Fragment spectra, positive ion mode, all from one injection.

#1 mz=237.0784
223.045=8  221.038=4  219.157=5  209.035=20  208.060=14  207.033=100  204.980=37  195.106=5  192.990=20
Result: Reads as siloxane background ion. Estimated probability 0.95. Eluted at 11.5 min.

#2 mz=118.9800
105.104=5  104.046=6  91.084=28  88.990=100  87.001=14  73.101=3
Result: Reads as inorganic or metal-containing ion. This scan alone may not settle the call. Estimated probability 0.78. Eluted at 11.5 min.

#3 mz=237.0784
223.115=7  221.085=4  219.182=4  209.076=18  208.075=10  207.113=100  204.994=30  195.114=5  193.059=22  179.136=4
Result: Reads as siloxane background ion. This scan alone may not settle the call. Estimated probability 0.93. Eluted at 11.4 min.

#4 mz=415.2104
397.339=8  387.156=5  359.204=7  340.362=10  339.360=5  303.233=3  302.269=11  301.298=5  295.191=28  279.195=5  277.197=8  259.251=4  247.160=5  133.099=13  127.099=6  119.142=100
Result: Ion formula probably C24H31O6+. This scan alone may not settle the call. Some main peaks are unassigned, so the spectrum may be mixed. Eluted at 11.4 min.

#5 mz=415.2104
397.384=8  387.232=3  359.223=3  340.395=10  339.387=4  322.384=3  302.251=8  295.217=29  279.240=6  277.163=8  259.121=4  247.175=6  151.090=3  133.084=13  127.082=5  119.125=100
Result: Ion formula probably C22H32NaO6+. This scan alone may not settle the call. Some main peaks are unassigned, so the spectrum may be mixed. Eluted at 11.4 min.

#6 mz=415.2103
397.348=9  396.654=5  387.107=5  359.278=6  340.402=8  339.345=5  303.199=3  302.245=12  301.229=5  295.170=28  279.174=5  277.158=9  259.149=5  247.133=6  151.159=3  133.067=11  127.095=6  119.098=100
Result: Ion formula probably C24H31O6+. This scan alone may not settle the call. Some main peaks are unassigned, so the spectrum may be mixed. Eluted at 11.5 min.

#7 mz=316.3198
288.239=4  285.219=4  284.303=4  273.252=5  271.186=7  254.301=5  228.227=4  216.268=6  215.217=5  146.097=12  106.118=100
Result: Ion formula probably C19H42NO2+. This scan alone may not settle the call. Some main peaks are unassigned, so the spectrum may be mixed. Eluted at 11.5 min.

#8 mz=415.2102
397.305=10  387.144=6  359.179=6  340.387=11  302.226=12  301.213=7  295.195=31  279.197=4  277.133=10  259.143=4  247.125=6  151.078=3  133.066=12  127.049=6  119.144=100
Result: Ion formula probably C24H31O6+. This scan alone may not settle the call. Some main peaks are unassigned, so the spectrum may be mixed. Eluted at 11.5 min.

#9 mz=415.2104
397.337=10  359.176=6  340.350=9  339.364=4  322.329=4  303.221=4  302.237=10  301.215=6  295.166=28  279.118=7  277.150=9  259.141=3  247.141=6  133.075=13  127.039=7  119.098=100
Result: Ion formula probably C24H31O6+. This scan alone may not settle the call. Some main peaks are unassigned, so the spectrum may be mixed. Eluted at 11.5 min.

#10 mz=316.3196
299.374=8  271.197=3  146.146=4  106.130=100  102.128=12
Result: Ion formula probably C19H42NO2+. This scan alone may not settle the call. Some main peaks are unassigned, so the spectrum may be mixed. Eluted at 11.4 min.

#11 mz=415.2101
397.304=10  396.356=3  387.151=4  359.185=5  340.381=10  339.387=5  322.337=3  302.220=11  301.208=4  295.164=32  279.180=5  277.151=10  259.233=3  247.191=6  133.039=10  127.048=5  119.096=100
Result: Ion formula probably C22H32NaO6+. This scan alone may not settle the call. Some main peaks are unassigned, so the spectrum may be mixed. Eluted at 11.4 min.

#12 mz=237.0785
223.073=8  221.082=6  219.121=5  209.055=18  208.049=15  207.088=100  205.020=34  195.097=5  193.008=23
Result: Reads as siloxane background ion. This scan alone may not settle the call. Estimated probability 0.93. Eluted at 11.4 min.

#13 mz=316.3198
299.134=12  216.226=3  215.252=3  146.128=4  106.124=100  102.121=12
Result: Ion formula probably C19H42NO2+. This scan alone may not settle the call. Some main peaks are unassigned, so the spectrum may be mixed. Eluted at 11.4 min.

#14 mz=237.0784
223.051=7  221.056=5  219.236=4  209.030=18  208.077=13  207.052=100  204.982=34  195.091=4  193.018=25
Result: Reads as siloxane background ion. This scan alone may not settle the call. Estimated probability 0.93. Eluted at 11.5 min.

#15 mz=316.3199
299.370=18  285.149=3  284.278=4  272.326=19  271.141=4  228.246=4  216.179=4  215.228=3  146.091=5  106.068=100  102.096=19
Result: Ion formula probably C19H42NO2+. This scan alone may not settle the call. Some main peaks are unassigned, so the spectrum may be mixed. Eluted at 11.4 min.

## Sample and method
Organism: Homo sapiens
Instrument: LTQ Orbitrap Velos (Thermo Scientific)
Material: maternal plasma
Study: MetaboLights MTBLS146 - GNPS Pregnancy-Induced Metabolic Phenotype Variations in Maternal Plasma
